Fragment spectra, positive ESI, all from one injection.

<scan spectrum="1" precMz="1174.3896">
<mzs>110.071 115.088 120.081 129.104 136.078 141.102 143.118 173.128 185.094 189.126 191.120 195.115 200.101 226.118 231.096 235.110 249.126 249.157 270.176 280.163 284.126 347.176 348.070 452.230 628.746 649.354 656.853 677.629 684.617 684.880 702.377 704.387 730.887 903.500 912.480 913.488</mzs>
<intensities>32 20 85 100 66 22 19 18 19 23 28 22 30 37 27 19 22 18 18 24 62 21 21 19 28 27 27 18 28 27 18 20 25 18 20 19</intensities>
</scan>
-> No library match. No formula scored well. Low-mass fragments fit 143.118 C7H15N2O+. RT = 402 s

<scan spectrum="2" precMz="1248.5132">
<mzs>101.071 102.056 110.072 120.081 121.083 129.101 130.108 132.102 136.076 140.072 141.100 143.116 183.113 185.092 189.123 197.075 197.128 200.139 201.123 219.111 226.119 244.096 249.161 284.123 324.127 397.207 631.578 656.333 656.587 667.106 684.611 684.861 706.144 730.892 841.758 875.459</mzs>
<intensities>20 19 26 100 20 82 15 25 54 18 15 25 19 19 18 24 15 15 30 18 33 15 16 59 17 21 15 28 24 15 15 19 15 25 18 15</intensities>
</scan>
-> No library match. No formula scored well. Low-mass fragments fit 132.102 C6H14NO2+, 102.056 C4H8NO2+, 101.071 C4H9N2O+. RT = 399 s

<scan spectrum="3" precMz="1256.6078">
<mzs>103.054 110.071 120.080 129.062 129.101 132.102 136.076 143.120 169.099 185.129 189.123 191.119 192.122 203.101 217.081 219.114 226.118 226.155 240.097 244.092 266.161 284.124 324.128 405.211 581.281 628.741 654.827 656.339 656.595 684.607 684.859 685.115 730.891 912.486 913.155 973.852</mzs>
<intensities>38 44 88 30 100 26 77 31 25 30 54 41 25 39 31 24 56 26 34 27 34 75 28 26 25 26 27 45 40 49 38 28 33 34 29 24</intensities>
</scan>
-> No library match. No formula scored well. Low-mass fragments fit 136.076 C8H10NO+, 103.054 C8H7+. Often a marker: 136.076 (tyrosine immonium); isomers are possible. RT = 396 s

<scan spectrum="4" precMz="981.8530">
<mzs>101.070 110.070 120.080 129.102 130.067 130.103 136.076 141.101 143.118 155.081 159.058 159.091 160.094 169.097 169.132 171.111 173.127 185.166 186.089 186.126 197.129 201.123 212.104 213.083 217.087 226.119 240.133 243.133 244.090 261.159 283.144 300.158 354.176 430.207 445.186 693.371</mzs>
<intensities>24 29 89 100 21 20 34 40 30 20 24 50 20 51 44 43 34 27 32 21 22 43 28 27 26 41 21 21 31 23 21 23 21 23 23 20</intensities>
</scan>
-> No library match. No formula scored well. Low-mass fragments fit 143.118 C7H15N2O+, 101.070 C4H9N2O+. RT = 400 s

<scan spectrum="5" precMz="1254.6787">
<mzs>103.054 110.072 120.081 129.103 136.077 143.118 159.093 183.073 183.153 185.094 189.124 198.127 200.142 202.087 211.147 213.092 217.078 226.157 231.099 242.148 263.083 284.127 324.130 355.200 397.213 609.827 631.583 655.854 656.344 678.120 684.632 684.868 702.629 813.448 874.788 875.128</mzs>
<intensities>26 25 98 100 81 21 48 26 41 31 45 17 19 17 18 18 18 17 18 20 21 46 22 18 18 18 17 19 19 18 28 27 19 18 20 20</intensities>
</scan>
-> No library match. No formula scored well. RT = 402 s

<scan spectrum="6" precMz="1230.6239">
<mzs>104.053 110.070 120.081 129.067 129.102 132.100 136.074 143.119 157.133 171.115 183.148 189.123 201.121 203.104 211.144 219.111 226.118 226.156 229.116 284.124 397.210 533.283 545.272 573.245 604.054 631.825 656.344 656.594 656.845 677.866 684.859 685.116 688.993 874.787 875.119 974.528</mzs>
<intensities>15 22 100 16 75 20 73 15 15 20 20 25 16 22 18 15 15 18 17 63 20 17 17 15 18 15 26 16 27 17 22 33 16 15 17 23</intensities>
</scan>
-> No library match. No formula scored well. Low-mass fragments fit 143.119 C7H15N2O+. RT = 399 s

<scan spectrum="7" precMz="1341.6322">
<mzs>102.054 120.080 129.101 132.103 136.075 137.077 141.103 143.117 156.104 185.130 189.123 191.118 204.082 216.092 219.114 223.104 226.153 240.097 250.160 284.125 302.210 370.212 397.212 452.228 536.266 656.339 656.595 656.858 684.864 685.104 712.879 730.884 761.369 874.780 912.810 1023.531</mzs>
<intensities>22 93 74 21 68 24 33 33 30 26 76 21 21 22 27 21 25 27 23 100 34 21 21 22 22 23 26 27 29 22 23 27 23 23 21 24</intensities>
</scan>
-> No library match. No formula scored well. Low-mass fragments fit 141.103 C7H13N2O+, 102.054 C4H8NO2+. RT = 398 s

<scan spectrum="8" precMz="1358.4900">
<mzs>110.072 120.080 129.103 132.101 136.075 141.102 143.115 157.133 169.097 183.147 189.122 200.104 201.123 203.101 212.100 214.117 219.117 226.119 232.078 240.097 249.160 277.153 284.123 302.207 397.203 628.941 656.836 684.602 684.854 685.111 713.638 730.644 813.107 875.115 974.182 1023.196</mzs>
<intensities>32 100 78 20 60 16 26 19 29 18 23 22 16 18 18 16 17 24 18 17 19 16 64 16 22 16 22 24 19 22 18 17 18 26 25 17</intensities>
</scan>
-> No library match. No formula scored well. RT = 397 s

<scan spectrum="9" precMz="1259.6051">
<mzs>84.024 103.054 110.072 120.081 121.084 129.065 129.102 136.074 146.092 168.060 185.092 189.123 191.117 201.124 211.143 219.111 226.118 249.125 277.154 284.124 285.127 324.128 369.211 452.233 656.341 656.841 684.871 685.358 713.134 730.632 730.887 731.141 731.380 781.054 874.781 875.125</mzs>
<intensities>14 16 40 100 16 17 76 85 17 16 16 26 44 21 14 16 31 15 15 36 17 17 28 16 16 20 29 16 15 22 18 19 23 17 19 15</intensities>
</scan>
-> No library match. No formula scored well. Low-mass fragments fit 103.054 C8H7+. RT = 395 s

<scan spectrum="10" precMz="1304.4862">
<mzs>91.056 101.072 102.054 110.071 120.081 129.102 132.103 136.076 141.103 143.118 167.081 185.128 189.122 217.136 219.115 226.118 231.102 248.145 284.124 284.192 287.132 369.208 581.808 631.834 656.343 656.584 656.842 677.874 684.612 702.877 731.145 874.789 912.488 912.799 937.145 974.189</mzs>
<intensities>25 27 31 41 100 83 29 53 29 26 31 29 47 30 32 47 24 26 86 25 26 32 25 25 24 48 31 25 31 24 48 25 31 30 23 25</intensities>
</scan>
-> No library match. No formula scored well. Low-mass fragments fit 141.103 C7H13N2O+, 102.054 C4H8NO2+. RT = 397 s

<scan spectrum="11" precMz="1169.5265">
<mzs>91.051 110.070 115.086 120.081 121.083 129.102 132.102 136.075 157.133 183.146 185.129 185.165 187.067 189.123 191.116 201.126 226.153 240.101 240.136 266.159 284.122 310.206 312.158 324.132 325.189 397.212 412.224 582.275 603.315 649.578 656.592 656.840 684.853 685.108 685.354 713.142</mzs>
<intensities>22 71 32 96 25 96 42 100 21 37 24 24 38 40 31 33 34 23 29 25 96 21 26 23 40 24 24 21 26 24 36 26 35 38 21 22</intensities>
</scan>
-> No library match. No formula scored well. Low-mass fragments fit 115.086 C5H11N2O+. RT = 396 s

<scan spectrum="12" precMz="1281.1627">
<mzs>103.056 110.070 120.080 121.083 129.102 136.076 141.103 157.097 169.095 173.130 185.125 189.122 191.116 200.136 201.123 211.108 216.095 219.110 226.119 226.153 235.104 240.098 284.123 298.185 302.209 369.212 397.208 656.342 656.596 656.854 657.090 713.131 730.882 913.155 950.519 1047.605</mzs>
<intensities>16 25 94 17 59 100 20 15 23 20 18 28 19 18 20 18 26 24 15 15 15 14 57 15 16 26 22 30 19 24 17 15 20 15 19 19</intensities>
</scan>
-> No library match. No formula scored well. Low-mass fragments fit 136.076 C8H10NO+. Often a marker: 136.076 (tyrosine immonium); isomers are possible. RT = 397 s

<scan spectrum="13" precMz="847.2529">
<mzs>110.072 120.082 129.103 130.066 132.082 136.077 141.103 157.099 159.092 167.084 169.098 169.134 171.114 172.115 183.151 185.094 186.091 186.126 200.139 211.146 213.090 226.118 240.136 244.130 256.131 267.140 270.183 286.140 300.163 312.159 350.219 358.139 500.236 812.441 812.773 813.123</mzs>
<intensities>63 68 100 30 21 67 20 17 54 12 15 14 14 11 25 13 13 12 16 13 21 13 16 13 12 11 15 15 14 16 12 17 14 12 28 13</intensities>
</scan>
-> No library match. No formula scored well. Low-mass fragments fit 141.103 C7H13N2O+. RT = 402 s

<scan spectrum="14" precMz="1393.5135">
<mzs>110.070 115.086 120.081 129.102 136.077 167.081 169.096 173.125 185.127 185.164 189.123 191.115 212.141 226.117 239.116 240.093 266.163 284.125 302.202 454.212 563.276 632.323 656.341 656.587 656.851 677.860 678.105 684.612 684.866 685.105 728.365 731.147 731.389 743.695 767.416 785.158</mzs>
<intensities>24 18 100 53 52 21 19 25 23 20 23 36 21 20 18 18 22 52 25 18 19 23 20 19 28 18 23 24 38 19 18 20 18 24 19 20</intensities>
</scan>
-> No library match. No formula scored well. Low-mass fragments fit 115.086 C5H11N2O+. RT = 396 s

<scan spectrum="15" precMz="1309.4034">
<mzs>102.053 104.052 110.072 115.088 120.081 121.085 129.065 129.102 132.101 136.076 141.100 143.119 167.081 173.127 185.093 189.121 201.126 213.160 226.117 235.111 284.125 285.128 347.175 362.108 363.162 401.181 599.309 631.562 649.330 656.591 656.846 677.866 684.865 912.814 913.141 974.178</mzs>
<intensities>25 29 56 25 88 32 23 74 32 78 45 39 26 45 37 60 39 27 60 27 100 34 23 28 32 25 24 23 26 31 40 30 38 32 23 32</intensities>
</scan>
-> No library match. No formula scored well. Low-mass fragments fit 136.076 C8H10NO+, 102.053 C4H8NO2+. Often a marker: 136.076 (tyrosine immonium); isomers are possible. RT = 400 s

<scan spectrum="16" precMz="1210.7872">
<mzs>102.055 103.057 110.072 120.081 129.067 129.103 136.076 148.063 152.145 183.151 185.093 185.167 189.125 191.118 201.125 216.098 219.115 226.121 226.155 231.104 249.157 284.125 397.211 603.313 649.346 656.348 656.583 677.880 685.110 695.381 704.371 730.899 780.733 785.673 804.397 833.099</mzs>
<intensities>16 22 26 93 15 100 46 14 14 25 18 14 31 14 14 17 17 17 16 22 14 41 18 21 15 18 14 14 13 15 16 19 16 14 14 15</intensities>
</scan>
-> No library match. No formula scored well. Low-mass fragments fit 136.076 C8H10NO+, 102.055 C4H8NO2+. Often a marker: 136.076 (tyrosine immonium); isomers are possible. RT = 403 s

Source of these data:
Organism or sample type: Homo sapiens
Mass spectrometer: maXis
Preparation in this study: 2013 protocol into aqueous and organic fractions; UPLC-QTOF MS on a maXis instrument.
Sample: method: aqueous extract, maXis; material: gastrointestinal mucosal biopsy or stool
Project: Human dataset
MassIVE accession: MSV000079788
